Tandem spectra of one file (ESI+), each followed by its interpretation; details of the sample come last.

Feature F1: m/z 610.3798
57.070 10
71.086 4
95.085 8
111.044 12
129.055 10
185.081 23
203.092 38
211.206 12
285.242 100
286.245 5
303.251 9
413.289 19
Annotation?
Tentative formulas, best first: C29H56NO12+, score 0.71. Fragments with one fitting formula: 129.055 C6H9O3+, 111.044 C6H7O2+, 95.085 C7H11+, 57.070 C4H9+. Eluted at 4.4 min.

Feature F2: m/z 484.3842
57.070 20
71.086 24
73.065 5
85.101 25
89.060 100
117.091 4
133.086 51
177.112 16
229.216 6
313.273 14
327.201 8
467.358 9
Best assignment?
[M+NH4]+ of C24H50O8; a weak lead is CCCCCCCCCCOCCOCCOCCOCCOCCOCCOCCO or something close to it. Estimated probability 0.68. Eluted at 4.4 min.
Candidates for C24H50O8 [M+NH4]+, with the chance of each: CCCCCCCCCCOCCOCCOCCOCCOCCOCCOCCO 0.68; other 0.32

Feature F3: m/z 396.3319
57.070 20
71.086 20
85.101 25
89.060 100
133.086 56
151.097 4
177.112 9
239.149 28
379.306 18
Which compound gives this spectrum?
[M+NH4]+ of C20H42O6; a weak lead is 2-[2-[2-[2-(2-decoxyethoxy)ethoxy]ethoxy]ethoxy]ethanol, CCCCCCCCCCOCCOCCOCCOCCOCCO or something close to it. Class: Organooxygen compounds. Estimated probability 0.53. Eluted at 4.4 min.
Candidates for C20H42O6 [M+NH4]+, with the chance of each: 2-[2-[2-[2-(2-decoxyethoxy)ethoxy]ethoxy]ethoxy]ethanol, CCCCCCCCCCOCCOCCOCCOCCOCCO 0.53; CCCCC(C)CCCCOCCOCCOCCOCCOCCO 0.06; CCCCCCC(C)CCOCCOCCOCCOCCOCCO 0.05; CC(C)CCCCCCCOCCOCCOCCOCCOCCO 0.04; CCCCCC(C)CCCOCCOCCOCCOCCOCCO 0.04; other 0.28

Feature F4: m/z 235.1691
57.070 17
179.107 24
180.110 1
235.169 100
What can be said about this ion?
Likely 3,5-Ditert-butyl-4-hydroxybenzaldehyde, CC(C)(C)c1cc(C=O)cc(C(C)(C)C)c1O (C15H22O2, [M+H]+). Estimated probability 0.88. Eluted at 4.4 min.
Candidates for C15H22O2 [M+H]+, with the chance of each: 3,5-Ditert-butyl-4-hydroxybenzaldehyde, CC(C)(C)c1cc(C=O)cc(C(C)(C)C)c1O 0.88; 3,5-Di-tert-butylsalicylaldehyde, CC(C)(C)c1cc(C=O)c(O)c(C(C)(C)C)c1 0.06; other 0.06

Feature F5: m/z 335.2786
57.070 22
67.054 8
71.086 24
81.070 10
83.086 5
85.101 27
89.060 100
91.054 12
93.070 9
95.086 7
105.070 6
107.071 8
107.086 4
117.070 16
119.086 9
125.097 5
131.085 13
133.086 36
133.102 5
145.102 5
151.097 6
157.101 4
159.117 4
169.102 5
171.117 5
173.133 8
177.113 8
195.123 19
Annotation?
[M+H]+ of C18H38O5; a weak lead is 2-[2-[2-(2-decoxyethoxy)ethoxy]ethoxy]ethanol, CCCCCCCCCCOCCOCCOCCOCCO or something close to it. Estimated probability 0.65. Eluted at 4.4 min.
Candidates for C18H38O5 [M+H]+, with the chance of each: 2-[2-[2-(2-decoxyethoxy)ethoxy]ethoxy]ethanol, CCCCCCCCCCOCCOCCOCCOCCO 0.65; other 0.35

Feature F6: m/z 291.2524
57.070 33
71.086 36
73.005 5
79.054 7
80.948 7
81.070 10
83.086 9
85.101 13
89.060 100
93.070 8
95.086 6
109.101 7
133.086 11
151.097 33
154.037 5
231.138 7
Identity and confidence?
[M+H]+ of C16H34O4; probably 2-[2-(2-decoxyethoxy)ethoxy]ethanol, CCCCCCCCCCOCCOCCOCCO or a near isomer. Estimated probability 0.72. Eluted at 4.4 min.
Candidates for C16H34O4 [M+H]+, with the chance of each: 2-[2-(2-decoxyethoxy)ethoxy]ethanol, CCCCCCCCCCOCCOCCOCCO 0.72; other 0.28

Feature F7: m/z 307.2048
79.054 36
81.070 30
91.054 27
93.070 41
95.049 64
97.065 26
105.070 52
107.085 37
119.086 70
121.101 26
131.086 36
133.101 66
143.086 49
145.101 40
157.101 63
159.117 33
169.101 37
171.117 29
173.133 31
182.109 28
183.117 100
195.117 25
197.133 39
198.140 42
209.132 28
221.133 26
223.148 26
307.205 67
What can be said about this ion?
Tentative composition C22H27O+. Estimated probability 0.81. Eluted at 4.4 min.

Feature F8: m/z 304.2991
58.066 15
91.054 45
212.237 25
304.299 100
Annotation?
[M]+ of C21H38N; probably Benzododecinium, CCCCCCCCCCCC[N+](C)(C)Cc1ccccc1 or a near isomer. Estimated probability 0.70. Eluted at 4.4 min.
Candidates for C21H38N [M]+, with the chance of each: Benzododecinium, CCCCCCCCCCCC[N+](C)(C)Cc1ccccc1 0.70; other 0.30

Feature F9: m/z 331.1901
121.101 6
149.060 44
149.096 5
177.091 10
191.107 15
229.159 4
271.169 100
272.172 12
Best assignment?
Likely formula C20H26O4 ([M+H]+, ion C20H27O4+). Estimated probability 0.84. Eluted at 4.4 min.

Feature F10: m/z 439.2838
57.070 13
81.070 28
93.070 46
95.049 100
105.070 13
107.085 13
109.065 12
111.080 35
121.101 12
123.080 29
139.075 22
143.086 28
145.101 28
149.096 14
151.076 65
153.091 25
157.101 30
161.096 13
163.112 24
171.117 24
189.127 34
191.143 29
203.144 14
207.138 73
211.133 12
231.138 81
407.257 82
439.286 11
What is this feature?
Tentative composition C28H39O4+. Estimated probability 0.81. Eluted at 4.5 min.

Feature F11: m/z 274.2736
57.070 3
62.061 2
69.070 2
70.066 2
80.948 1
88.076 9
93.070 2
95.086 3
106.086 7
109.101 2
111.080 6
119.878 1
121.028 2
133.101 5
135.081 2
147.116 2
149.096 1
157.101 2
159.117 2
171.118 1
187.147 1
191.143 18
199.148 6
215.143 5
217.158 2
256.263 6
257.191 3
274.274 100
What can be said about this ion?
Tentative composition C16H36NO2+. Estimated probability 0.86. Eluted at 4.5 min.
Candidates for C16H32O2 [M+NH4]+, with the chance of each: Palmitic acid, CCCCCCCCCCCCCCCC(=O)O 0.30; Methyl pentadecanoate, CCCCCCCCCCCCCCC(=O)OC 0.05; other 0.65

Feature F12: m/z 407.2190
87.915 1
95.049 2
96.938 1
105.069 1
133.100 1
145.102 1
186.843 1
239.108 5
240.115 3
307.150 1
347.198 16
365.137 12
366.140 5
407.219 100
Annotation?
[M+Na]+ of C24H32O4; a weak lead is Megestrol acetate, CC(=O)OC1(C(C)=O)CCC2C3C=C(C)C4=CC(=O)CCC4(C)C3CCC21C or something close to it. Eluted at 4.5 min.

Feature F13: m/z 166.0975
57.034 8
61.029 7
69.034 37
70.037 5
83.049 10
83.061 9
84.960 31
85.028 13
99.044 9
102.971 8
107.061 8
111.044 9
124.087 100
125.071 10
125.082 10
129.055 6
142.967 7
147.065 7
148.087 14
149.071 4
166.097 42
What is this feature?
Likely formula C8H11N3O ([M+H]+, ion C8H12N3O+). Estimated probability 0.78. Eluted at 4.5 min.

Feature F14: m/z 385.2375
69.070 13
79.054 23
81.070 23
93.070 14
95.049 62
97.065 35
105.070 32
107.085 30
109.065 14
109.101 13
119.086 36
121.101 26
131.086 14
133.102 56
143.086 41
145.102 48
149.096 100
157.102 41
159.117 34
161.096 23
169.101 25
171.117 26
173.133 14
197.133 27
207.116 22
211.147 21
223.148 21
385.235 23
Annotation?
[M+H]+ of C24H32O4; probably Megestrol acetate, CC(=O)OC1(C(C)=O)CCC2C3C=C(C)C4=CC(=O)CCC4(C)C3CCC21C or a near isomer. Estimated probability 0.75. Eluted at 4.5 min.
Candidates, with the chance of each: Megestrol acetate, CC(=O)OC1(C(C)=O)CCC2C3C=C(C)C4=CC(=O)CCC4(C)C3CCC21C as [M+H]+ 0.46; Etynodiol diacetate, C#CC1(OC(C)=O)CCC2C3CCC4=CC(OC(C)=O)CCC4C3CCC21C as [M+H]+ 0.20; 6b-Hydroxy-medroxyprogesterone 17-acetate, CC(=O)OC1(C(C)=O)CCC2C3CC(C)(O)C4=CC(=O)CCC4(C)C3CCC21C as [M+H-H2O]+ 0.11; other 0.23

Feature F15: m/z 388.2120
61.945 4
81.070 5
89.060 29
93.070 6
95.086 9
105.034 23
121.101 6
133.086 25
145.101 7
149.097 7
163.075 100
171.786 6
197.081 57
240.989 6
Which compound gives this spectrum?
Tentative composition C22H30NO5+. Estimated probability 0.71. Eluted at 4.5 min.

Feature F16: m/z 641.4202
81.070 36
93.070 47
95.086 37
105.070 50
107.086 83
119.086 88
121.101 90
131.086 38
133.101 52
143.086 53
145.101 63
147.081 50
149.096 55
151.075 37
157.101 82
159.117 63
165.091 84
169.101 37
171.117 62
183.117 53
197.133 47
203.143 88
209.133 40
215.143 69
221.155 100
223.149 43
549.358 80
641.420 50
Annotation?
Ion formula C42H57O5+; adduct and structure open. Estimated probability 0.95. Eluted at 4.5 min.
Candidates for C42H58O6 [M+H-H2O]+, with the chance of each: Fucoxanthin, CC(=O)OC1CC(C)(C)C(=C=CC(C)=CC=CC(C)=CC=CC=C(C)C=CC=C(C)C(=O)CC23OC2(C)CC(O)CC3(C)C)C(C)(O)C1 0.23; other 0.77

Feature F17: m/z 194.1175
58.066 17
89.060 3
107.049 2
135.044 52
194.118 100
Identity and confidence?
Likely formula C11H16NO2 ([M]+, ion C11H16NO2+). Estimated probability 0.88. Eluted at 4.6 min.
Candidates for C11H16NO2 [M]+, with the chance of each: (4-carboxyphenyl)methyl-trimethylazanium, C[N+](C)(C)Cc1ccc(C(=O)O)cc1 0.57; (3-carboxyphenyl)methyl-trimethylazanium, C[N+](C)(C)Cc1cccc(C(=O)O)c1 0.06; other 0.37

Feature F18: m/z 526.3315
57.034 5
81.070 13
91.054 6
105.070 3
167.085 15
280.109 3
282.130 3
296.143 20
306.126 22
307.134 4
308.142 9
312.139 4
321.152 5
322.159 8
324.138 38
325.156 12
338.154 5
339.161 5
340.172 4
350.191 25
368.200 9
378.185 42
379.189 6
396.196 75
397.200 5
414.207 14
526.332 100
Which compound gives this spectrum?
Tentative formulas, best first: C35H44NO3+, score 0.74. Fragments with one fitting formula: 91.054 C7H7+, 81.070 C6H9+, 57.034 C3H5O+. Eluted at 4.6 min.

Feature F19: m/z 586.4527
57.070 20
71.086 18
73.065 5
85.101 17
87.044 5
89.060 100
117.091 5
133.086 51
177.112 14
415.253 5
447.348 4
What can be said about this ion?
[M+NH4]+ of C29H60O10; a weak lead is CCCCCCCCCCCOCCOCCOCCOCCOCCOCCOCCOCCOCCO or something close to it. Estimated probability 0.62. Eluted at 4.6 min.
Candidates for C29H60O10 [M+NH4]+, with the chance of each: CCCCCCCCCCCOCCOCCOCCOCCOCCOCCOCCOCCOCCO 0.62; other 0.38

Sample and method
Source given for the study: environmental samples
Acquired on: Q Exactive
Preparation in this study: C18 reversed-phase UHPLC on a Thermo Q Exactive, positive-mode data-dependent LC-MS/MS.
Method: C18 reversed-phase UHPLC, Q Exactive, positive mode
Data set: EMP 500 Metabolomics
